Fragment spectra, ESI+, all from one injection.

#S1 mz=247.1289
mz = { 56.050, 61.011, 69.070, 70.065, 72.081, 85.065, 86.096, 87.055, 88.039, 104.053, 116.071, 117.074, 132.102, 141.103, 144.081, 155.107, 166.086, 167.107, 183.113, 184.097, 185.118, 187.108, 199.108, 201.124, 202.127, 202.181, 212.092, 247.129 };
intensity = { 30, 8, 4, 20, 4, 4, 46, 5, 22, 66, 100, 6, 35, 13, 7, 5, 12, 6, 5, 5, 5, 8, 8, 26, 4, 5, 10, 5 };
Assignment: [M+H]+ of C10H18N2O5; a weak lead is Asp-Ile, CCC(C)C(NC(=O)C(N)CC(=O)O)C(=O)O or something close to it. Class: Carboxylic acids and derivatives. Elutes at 46 s.
Candidates for C10H18N2O5 [M+H]+, with the chance of each: 0.62 Asp-Ile, CCC(C)C(NC(=O)C(N)CC(=O)O)C(=O)O; 0.11 aspartylleucine, CC(C)CC(NC(=O)C(N)CC(=O)O)C(=O)O; 0.27 other
Peaks: 247.129: precursor; 212.092: C10H14NO4+ (H2O + NH3 lost); 201.124: C9H17N2O3+ (CH2O2 lost); 199.108: C9H15N2O3+ (CH4O2 lost); 187.108: C8H15N2O3+ (C2H4O2 lost); 184.097: C9H14NO3+ (CH5NO2 lost); 183.113: C9H15N2O2+ (CH2O2 + H2O lost); 166.086: C9H12NO2+ (CH7NO3 lost); 155.107: C9H15O2+ (CH4N2O3 lost); 141.103: C7H13N2O+; 132.102: C6H14NO2+; 116.071: C5H10NO2+; 88.039: C3H6NO2+; 87.055: C3H7N2O+; 86.096: C5H12N+; 72.081: C4H10N+; 70.065: C4H8N+; 56.050: C3H6N+

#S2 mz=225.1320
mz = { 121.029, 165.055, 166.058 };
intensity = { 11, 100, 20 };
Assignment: Composition C12H18NO3+; not identified further. What was isolated is the M+1 isotope of that ion. Elutes at 48 s.

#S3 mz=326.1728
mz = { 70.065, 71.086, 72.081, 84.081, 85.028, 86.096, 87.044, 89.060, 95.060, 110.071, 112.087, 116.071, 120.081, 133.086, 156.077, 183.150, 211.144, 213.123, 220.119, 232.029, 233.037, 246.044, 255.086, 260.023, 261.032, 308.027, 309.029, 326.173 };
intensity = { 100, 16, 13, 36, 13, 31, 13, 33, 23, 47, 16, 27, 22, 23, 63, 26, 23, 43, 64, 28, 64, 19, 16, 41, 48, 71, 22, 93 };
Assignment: Ion formula probably C18H25NNaO3+. Another ion of the same compound would help confirm this. Elutes at 85 s.

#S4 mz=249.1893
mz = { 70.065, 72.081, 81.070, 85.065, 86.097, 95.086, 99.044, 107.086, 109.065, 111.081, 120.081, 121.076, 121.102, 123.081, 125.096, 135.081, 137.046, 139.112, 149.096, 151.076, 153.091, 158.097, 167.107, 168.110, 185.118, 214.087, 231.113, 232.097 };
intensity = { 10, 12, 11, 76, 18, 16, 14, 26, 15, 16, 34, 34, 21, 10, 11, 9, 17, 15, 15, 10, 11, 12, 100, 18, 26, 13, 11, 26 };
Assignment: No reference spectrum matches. No formula scored well. Elutes at 90 s.

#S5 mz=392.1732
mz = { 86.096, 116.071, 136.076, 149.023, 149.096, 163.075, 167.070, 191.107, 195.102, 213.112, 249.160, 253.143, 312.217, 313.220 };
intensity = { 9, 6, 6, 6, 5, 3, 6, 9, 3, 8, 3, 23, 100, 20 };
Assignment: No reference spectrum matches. Candidate ion formulas, none certain: C17H30NO7S+ 0.55. Under C17H30NO7S+: assigned ions: 312.217 C17H30NO4+, 253.143 C14H21O4+, 213.112 C11H17O4+, 191.107 C12H15O2+, 167.070 C9H11O3+, 149.096 C10H13O+, 149.023 C8H5O3+, 136.076 C8H10NO+, 116.071 C5H10NO2+, 86.096 C5H12N+. Losses from the precursor: SO3 to 312.217. Elutes at 131 s.

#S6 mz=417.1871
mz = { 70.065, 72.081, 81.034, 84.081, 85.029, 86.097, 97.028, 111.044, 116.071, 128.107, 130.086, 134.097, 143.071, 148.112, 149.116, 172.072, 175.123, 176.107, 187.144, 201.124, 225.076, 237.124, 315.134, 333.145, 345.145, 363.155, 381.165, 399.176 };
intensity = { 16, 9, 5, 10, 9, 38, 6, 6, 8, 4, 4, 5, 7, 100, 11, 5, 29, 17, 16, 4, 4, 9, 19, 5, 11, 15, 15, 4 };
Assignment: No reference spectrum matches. Candidate ion formulas, none certain: C18H29N2O9+ 0.89. If right, neutral C18H28N2O9, [M+H]+. Under C18H29N2O9+: fragments: 399.176 C18H27N2O8+, 381.165 C18H25N2O7+, 363.155 C18H23N2O6+, 345.145 C18H21N2O5+, 333.145 C17H21N2O5+, 315.134 C17H19N2O4+, 237.124 C12H17N2O3+, 225.076 C11H13O5+, 201.124 C9H17N2O3+, 187.144 C9H19N2O2+, 176.107 C11H14NO+, 175.123 C11H15N2+, 148.112 C10H14N+, 143.071 C7H11O3+, 134.097 C9H12N+, 128.107 C7H14NO+, 116.071 C5H10NO2+, 111.044 C6H7O2+, 97.028 C5H5O2+, 86.097 C5H12N+, 85.029 C4H5O2+, 84.081 C5H10N+, 81.034 C5H5O+, 72.081 C4H10N+, 70.065 C4H8N+. Losses from the precursor: 2 H2O to 381.165, 3 H2O to 363.155. Elutes at 44 s.

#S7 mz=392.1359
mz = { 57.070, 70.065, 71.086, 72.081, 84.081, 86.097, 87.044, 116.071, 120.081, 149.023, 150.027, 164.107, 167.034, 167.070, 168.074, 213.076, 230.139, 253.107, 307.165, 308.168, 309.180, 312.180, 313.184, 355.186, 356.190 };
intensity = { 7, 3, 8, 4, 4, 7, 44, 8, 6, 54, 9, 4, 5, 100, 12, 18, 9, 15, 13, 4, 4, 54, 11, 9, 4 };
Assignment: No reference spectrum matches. No formula scored well. Losses from the precursor: SO3 to 312.180. Fragments with one fitting formula: 120.081 C8H10N+, 116.071 C5H10NO2+, 87.044 C4H7O2+, 86.097 C5H12N+, 71.086 C5H11+, 57.070 C4H9+. Elutes at 110 s.

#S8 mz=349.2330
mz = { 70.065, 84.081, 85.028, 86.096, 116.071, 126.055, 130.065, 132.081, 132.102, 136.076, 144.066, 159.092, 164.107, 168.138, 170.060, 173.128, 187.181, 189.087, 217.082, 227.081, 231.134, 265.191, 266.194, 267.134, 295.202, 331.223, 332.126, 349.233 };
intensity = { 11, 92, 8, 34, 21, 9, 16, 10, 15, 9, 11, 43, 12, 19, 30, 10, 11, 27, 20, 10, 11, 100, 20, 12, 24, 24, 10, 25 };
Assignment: Ion C16H33N2O6+, likely [M+H]+ of C16H32N2O6; structure open. This scan alone may not settle the call. Elutes at 55 s.
Peaks: 349.233: precursor; 331.223: C16H31N2O5+ (H2O lost); 295.202: C16H27N2O3+ (3 H2O lost); 265.191: C15H25N2O2+ (CH8O4 lost); 231.134: C10H19N2O4+; 189.087: C7H13N2O4+; 187.181: C10H23N2O+; 173.128: C8H17N2O2+; 170.060: C11H8NO+; 168.138: C10H18NO+; 164.107: C10H14NO+; 159.092: C10H11N2+; 144.066: C6H10NO3+; 136.076: C8H10NO+; 132.102: C6H14NO2+; 132.081: C9H10N+; 130.065: C9H8N+; 126.055: C6H8NO2+; 116.071: C5H10NO2+; 86.096: C5H12N+; 85.028: C4H5O2+; 84.081: C5H10N+; 70.065: C4H8N+

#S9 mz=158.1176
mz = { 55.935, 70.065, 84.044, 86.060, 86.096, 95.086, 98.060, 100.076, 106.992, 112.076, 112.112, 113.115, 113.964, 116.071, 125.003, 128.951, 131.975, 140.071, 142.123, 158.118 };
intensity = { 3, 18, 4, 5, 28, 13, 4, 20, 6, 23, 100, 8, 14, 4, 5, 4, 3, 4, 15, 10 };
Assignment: Ion C8H16NO2+, likely [M+H]+ of C8H15NO2; structure open. Elutes at 35 s.
Candidates for C8H15NO2 [M+H]+, with the chance of each: 0.27 2-aminooct-5-enoic acid, CCC=CCCC(N)C(=O)O; 0.73 other
Peaks: 158.118: precursor; 116.071: C5H10NO2+ (C3H6 lost); 112.112: C7H14N+ (CH2O2 lost); 112.076: C6H10NO+ (C2H6O lost); 100.076: C5H10NO+ (C3H6O lost); 98.060: C5H8NO+ (C3H8O lost); 95.086: C7H11+ (CH5NO2 lost); 86.096: C5H12N+ (C3H4O2 lost); 86.060: C4H8NO+ (C4H8O lost); 70.065: C4H8N+ (C4H8O2 lost)

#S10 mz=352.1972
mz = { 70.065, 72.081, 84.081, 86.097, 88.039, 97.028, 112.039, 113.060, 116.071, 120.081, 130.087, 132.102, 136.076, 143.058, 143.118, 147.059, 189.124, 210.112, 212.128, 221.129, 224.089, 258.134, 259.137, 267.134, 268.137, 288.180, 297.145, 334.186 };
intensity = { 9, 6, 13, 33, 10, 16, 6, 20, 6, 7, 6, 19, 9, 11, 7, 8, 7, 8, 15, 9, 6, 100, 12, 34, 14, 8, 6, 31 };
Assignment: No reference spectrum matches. No formula scored well. Losses from the precursor: H2O to 334.186. Fragments with one fitting formula: 143.118 C7H15N2O+, 136.076 C8H10NO+, 132.102 C6H14NO2+, 130.087 C6H12NO2+, 120.081 C8H10N+, 116.071 C5H10NO2+, 113.060 C6H9O2+, 112.039 C5H6NO2+, 97.028 C5H5O2+, 88.039 C3H6NO2+, 86.097 C5H12N+, 84.081 C5H10N+, 72.081 C4H10N+, 70.065 C4H8N+. Possible markers: 86.097 (leucine or isoleucine immonium). Elutes at 44 s.

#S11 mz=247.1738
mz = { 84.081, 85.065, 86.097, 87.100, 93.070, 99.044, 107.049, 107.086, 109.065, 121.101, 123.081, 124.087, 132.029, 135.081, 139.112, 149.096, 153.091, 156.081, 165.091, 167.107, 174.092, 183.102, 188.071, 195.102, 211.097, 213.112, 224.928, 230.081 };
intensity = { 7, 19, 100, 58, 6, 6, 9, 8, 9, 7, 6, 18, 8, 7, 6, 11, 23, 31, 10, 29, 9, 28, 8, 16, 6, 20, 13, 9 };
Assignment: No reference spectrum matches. No formula scored well. Fragments with one fitting formula: 85.065 C5H9O+. Elutes at 110 s.

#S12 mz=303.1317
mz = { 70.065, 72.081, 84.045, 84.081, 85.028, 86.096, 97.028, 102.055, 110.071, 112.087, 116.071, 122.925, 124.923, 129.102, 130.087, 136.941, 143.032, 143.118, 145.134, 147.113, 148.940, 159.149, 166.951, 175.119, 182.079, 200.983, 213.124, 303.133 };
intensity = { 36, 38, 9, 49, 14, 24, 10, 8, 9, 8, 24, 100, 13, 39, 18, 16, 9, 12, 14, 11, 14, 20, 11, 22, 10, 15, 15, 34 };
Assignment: Ion formula probably C11H24KN2O5+. Another ion of the same compound would help confirm this. Elutes at 15 s.
Peaks: 303.133: precursor; 213.124: C10H17N2O3+ (CH7KO2 lost); 159.149: C8H19N2O+; 147.113: C6H15N2O2+; 145.134: C7H17N2O+; 143.118: C7H15N2O+; 130.087: C6H12NO2+; 129.102: C6H13N2O+; 116.071: C5H10NO2+; 102.055: C4H8NO2+; 97.028: C5H5O2+; 86.096: C5H12N+; 85.028: C4H5O2+; 84.081: C5H10N+; 84.045: C4H6NO+; 72.081: C4H10N+; 70.065: C4H8N+

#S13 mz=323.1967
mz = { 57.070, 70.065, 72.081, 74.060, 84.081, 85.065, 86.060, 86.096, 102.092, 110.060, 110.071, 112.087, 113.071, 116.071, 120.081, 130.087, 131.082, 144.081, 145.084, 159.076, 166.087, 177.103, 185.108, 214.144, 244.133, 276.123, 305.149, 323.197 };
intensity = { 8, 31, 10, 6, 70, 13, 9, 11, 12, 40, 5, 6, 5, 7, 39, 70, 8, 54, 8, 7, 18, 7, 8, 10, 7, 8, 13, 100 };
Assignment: Ion formula probably C17H27N2O4+. Elutes at 74 s.
Peaks: 323.197: precursor; 244.133: C15H18NO2+ (C2H9NO2 lost); 214.144: C11H20NO3+; 177.103: C10H13N2O+; 166.087: C9H12NO2+; 159.076: C6H11N2O3+; 144.081: C10H10N+; 131.082: C5H11N2O2+; 130.087: C6H12NO2+; 120.081: C8H10N+; 116.071: C5H10NO2+; 113.071: C5H9N2O+; 110.060: C6H8NO+; 102.092: C5H12NO+; 86.096: C5H12N+; 86.060: C4H8NO+; 85.065: C5H9O+; 84.081: C5H10N+; 74.060: C3H8NO+; 72.081: C4H10N+; 70.065: C4H8N+; 57.070: C4H9+

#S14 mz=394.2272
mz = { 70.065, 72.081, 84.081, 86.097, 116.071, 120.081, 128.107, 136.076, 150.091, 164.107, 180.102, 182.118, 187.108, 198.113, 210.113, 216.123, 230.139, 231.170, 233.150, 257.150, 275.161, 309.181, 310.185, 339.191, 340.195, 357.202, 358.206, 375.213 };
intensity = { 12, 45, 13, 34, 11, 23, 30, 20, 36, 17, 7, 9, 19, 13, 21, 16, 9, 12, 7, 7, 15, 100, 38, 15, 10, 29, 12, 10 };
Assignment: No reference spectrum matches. No formula scored well. Fragments with one fitting formula: 164.107 C10H14NO+, 150.091 C9H12NO+, 136.076 C8H10NO+, 128.107 C7H14NO+, 120.081 C8H10N+, 116.071 C5H10NO2+, 86.097 C5H12N+, 84.081 C5H10N+, 72.081 C4H10N+, 70.065 C4H8N+. Possible markers: 136.076 (tyrosine immonium), 120.081 (phenylalanine immonium), 86.097 (leucine or isoleucine immonium). Elutes at 76 s.

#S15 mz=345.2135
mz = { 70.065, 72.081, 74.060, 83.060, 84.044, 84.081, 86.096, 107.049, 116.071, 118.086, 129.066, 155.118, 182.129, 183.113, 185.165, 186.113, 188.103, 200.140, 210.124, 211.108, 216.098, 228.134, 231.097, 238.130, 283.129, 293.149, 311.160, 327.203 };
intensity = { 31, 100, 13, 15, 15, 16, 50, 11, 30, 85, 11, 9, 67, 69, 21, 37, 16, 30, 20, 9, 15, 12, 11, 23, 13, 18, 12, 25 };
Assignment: [M+H]+ of C15H28N4O5; a weak lead is Gln-Val-Val, CC(C)C(NC(=O)C(NC(=O)C(N)CCC(N)=O)C(C)C)C(=O)O or something close to it. Elutes at 44 s.
Candidates for C15H28N4O5 [M+H]+, with the chance of each: 0.39 Gln-Val-Val, CC(C)C(NC(=O)C(NC(=O)C(N)CCC(N)=O)C(C)C)C(=O)O; 0.61 other
Peaks: 327.203: C15H27N4O4+ (H2O lost); 231.097: C9H15N2O5+; 228.134: C10H18N3O3+; 216.098: C8H14N3O4+; 211.108: C10H15N2O3+; 210.124: C10H16N3O2+; 200.140: C9H18N3O2+; 188.103: C7H14N3O3+; 186.113: C9H16NO3+; 185.165: C10H21N2O+; 183.113: C9H15N2O2+; 182.129: C9H16N3O+; 155.118: C8H15N2O+; 129.066: C5H9N2O2+; 118.086: C5H12NO2+; 116.071: C5H10NO2+; 107.049: C7H7O+; 86.096: C5H12N+; 84.081: C5H10N+; 84.044: C4H6NO+; 83.060: C4H7N2+; 74.060: C3H8NO+; 72.081: C4H10N+; 70.065: C4H8N+

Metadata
Sample origin: Homo sapiens
MS platform: Q Exactive
Study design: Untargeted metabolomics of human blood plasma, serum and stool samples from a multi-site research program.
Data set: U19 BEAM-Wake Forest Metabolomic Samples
